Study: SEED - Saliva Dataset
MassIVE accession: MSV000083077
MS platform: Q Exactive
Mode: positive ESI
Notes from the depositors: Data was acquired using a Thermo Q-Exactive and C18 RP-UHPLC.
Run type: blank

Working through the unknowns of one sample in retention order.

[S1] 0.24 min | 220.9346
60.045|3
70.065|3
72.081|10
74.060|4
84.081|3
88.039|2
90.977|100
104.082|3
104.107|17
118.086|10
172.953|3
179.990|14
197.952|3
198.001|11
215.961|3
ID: No confident formula. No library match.

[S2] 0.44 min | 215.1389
70.065|11 <C4H8N+>
72.081|56 <C4H10N+>
84.960|4
102.971|2
116.070|100 <C5H10NO2+ loss of C5H9NO>
128.951|11
129.951|2
146.961|4
157.025|3
176.938|5
208.104|2
215.140|5 <C10H19N2O3+ precursor>
ID: Likely Valylproline, CC(C)C(N)C(=O)N1CCCC1C(=O)O or a close isomer (C10H18N2O3, [M+H]+). Class: Carboxylic acids and derivatives.
Ranked candidates for C10H18N2O3 [M+H]+: 75% Valylproline, CC(C)C(N)C(=O)N1CCCC1C(=O)O | 25% not listed

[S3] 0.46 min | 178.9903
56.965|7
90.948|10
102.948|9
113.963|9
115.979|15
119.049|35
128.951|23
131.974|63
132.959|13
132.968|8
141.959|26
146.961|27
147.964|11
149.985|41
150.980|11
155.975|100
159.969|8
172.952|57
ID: Reads as inorganic or metal-containing ion.

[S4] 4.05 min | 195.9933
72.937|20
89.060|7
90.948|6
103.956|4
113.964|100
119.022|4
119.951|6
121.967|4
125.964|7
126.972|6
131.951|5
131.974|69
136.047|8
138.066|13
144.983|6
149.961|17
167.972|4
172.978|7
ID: Reads as inorganic or metal-containing ion.

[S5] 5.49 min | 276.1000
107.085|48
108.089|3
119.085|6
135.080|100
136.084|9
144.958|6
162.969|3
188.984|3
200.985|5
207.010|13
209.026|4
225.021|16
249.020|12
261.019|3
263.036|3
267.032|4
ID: Mass differences fit C2H8NO4P to 135.080. Tentative formulas, best first: C11H19NO5P+ 0.13. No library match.

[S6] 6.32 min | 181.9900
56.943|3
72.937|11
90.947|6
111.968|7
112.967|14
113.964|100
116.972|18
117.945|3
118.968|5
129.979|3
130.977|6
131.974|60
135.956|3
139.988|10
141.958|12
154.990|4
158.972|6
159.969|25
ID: Reads as inorganic or metal-containing ion.

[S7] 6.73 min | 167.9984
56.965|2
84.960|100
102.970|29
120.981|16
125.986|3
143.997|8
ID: Reads as inorganic or metal-containing ion.

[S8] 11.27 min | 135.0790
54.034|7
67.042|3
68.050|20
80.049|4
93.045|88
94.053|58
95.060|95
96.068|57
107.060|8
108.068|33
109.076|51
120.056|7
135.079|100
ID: Mass differences fit HCN to 108.068. No confident formula. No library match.
